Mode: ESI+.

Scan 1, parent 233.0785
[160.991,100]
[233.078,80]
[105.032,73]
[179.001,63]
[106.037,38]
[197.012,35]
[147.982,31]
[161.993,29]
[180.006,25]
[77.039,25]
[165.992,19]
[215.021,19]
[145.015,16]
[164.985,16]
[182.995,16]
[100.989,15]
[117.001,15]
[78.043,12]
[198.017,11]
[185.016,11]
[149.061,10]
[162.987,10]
Composition C11H14NaO4+; not identified further. Much of the strong signal is not assigned to this ion. Retention time: 3.8 min.

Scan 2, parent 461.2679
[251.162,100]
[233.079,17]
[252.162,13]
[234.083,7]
Formula candidates: C22H41N2O6S+ (96% of fragment height). Retention time: 3.8 min.

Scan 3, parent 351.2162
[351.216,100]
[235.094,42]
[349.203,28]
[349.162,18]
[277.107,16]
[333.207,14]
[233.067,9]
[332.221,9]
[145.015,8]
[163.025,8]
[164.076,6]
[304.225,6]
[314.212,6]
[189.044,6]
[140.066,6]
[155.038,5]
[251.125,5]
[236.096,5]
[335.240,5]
Best ion formula, uncertain: C18H32NaO5+. This scan alone may not settle the call. Retention time: 3.9 min.

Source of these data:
Species: Homo sapiens
Acquired on: maXis
Material: rectal swab
Method: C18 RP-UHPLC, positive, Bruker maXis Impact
Clinical group: pregnant
Treatment: before probiotic supplement
Dataset: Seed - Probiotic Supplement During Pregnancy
Tags: vaginal swabs, rectal swabs, urine, probiotic, pregnant
Repository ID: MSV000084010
